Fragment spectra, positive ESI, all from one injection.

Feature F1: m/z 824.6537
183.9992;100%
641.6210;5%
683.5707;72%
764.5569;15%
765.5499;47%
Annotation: Tentative composition C48H91NO7P+. This scan alone may not settle the call. Elutes at 1374 s.

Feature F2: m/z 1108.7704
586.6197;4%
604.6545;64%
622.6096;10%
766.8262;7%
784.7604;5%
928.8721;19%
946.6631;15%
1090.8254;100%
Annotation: Tentative composition C58H110NO18+. This scan alone may not settle the call. Some main peaks are unassigned, so the spectrum may be mixed. Elutes at 1361 s.

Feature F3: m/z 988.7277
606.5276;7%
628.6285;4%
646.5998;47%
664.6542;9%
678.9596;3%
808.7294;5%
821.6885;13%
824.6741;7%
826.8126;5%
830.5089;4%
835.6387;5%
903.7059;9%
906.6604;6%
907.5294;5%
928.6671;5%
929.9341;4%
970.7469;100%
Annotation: Tentative composition C54H102NO14+. Another ion of the same compound would help confirm this. Elutes at 1359 s.

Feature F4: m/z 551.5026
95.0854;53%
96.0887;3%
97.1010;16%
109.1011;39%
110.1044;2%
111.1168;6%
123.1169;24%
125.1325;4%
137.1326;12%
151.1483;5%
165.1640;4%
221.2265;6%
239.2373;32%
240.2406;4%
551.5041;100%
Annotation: Ion formula C35H67O4+; adduct and structure open. Class: Glycerolipids. Elutes at 1382 s.
Annotated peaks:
- 95.0854 C7H11+
- 97.1010 C7H13+
- 109.1011 C8H13+
- 111.1168 C8H15+
- 123.1169 C9H15+
- 125.1325 C9H17+
- 137.1326 C10H17+
- 151.1483 C11H19+
- 165.1640 C12H21+
- 221.2265 C16H29+
- 239.2373 C16H31O+
- 551.5041 precursor

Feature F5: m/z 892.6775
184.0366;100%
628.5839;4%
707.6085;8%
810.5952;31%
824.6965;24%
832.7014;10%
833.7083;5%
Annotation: Likely the lipid PC 44:5 (C52H94NO8P, [M+H]+). This scan alone may not settle the call. Elutes at 1376 s.
Annotated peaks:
- 184.0366 C4H11NO5P+
- 707.6085 C44H84O4P+
- 810.5952 C50H83O6P+•

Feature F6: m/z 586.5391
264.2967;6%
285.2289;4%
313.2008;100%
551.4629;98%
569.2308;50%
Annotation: Tentative composition C35H72NO5+. This scan alone may not settle the call. Some main peaks are unassigned, so the spectrum may be mixed. Elutes at 1387 s.

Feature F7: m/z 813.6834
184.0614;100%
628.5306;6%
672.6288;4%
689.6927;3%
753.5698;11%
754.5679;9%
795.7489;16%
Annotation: Tentative composition C47H94N2O6P+. This scan alone may not settle the call. Elutes at 1380 s.

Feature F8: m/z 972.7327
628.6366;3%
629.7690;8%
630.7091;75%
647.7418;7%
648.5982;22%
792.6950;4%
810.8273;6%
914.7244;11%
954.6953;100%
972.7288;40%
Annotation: Tentative composition C54H102NO13+. This scan alone may not settle the call. Elutes at 1375 s.

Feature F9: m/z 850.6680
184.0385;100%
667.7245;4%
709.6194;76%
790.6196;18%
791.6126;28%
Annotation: Tentative composition C50H93NO7P+. This scan alone may not settle the call. Elutes at 1378 s.

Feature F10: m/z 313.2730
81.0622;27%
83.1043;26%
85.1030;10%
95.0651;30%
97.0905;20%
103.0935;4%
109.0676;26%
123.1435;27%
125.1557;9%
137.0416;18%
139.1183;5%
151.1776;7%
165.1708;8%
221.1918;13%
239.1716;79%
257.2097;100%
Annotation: Tentative composition C19H37O3+. May be an in-source fragment. Some main peaks are unassigned, so the spectrum may be mixed. Elutes at 1388 s.

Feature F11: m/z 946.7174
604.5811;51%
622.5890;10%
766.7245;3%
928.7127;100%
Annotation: Ion formula C52H100NO13+; adduct and structure open. This scan alone may not settle the call. Elutes at 1380 s.

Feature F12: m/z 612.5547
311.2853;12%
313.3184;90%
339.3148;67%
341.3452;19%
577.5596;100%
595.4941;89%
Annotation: Tentative composition C37H74NO5+. Some main peaks are unassigned, so the spectrum may be mixed. Elutes at 1398 s.

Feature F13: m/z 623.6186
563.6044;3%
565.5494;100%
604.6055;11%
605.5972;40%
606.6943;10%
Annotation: Likely inorganic or metal-containing ion. Elutes at 1367 s.

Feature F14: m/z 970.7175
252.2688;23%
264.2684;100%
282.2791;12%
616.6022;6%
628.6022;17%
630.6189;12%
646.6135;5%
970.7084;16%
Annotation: Tentatively the lipid Hex2Cer 42:3;O2 (C54H99NO13, [M+H]+). Elutes at 1361 s.
Annotated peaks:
- 252.2688 C17H34N+
- 264.2684 C18H34N+
- 282.2791 C18H36NO+
- 616.6022 C41H78NO2+
- 628.6022 C42H78NO2+
- 630.6189 C42H80NO2+
- 646.6135 C42H80NO3+
- 970.7084 precursor

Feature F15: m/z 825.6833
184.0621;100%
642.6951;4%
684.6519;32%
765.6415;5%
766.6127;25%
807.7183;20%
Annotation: Tentative composition C48H94N2O6P+. This scan alone may not settle the call. Elutes at 1364 s.

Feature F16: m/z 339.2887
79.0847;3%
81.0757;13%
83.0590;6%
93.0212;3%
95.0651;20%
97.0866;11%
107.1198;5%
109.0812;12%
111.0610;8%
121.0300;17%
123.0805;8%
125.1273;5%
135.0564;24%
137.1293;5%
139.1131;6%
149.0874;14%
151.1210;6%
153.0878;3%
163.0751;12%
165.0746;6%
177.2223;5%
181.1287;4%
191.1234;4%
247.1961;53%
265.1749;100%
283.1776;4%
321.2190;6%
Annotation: Ion formula C21H39O3+; adduct and structure open. This scan alone may not settle the call. Some main peaks are unassigned, so the spectrum may be mixed. Elutes at 1396 s.

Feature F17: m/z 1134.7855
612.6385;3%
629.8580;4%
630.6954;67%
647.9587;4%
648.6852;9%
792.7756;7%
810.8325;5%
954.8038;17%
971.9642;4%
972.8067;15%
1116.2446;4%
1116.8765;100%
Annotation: Tentative composition C60H112NO18+. This scan alone may not settle the call. Elutes at 1358 s.

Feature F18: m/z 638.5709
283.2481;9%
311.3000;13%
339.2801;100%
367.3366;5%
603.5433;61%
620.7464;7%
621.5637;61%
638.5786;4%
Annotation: Ion formula C39H76NO5+; adduct and structure open. This scan alone may not settle the call. Elutes at 1394 s.

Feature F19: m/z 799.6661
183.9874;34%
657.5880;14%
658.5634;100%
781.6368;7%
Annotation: Tentatively the lipid SM 41:2;O2 (C46H91N2O6P, [M+H]+). This scan alone may not settle the call. Elutes at 1372 s.

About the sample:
Organism or sample type: Homo sapiens
MS platform: LTQ Orbitrap Velos
Sample metadata: method: positive ion mode lipidomics, LC-MS/MS; strain: Huh7 cell line; treatment: mock infection; time: 48 h post infection; material: cultured cells (lipid extract)
Study: A global lipid map defines a network essential for Zika virus replication
MassIVE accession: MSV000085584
